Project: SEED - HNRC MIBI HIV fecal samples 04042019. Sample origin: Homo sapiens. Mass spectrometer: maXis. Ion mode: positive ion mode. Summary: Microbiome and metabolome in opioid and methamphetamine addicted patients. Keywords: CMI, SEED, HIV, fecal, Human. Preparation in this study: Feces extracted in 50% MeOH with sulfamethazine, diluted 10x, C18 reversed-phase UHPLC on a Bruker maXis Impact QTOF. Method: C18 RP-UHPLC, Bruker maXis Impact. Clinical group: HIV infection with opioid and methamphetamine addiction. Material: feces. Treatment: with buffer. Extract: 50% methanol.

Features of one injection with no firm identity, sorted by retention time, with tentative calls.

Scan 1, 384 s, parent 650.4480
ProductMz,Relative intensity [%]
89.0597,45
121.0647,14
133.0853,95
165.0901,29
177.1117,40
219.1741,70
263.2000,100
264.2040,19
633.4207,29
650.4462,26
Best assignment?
Tentatively CCCCCCCCOc1ccc(COCCOCCOCCOCCOCCOCCOCCOCCOCCO)cc1 or a related isomer (C33H60O11, [M+NH4]+). Class: Benzene and substituted derivatives. Estimated probability 0.51.
Peak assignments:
- 650.4462 precursor
- 633.4207 C33H61O11+
- 263.2000 C17H27O2+
- 219.1741 C15H23O+
- 177.1117 C8H17O4+
- 165.0901 C10H13O2+
- 133.0853 C6H13O3+
- 121.0647 C8H9O+
- 89.0597 C4H9O2+

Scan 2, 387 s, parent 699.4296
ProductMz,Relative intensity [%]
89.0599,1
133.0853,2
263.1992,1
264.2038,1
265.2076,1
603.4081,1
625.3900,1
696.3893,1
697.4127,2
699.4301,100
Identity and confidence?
Ion formula C35H64NaO12+; adduct and structure open. Another ion of the same compound would help confirm this.

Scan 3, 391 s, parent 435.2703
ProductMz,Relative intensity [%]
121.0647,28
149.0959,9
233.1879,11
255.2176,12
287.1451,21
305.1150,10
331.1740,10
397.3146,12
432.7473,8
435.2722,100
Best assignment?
Tentative composition C23H40NaO6+. Another ion of the same compound would help confirm this. Estimated probability 0.68.
Peak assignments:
- 435.2722 precursor
- 287.1451 C12H24NaO6+
- 233.1879 C14H26NaO+
- 149.0959 C10H13O+
- 121.0647 C8H9O+
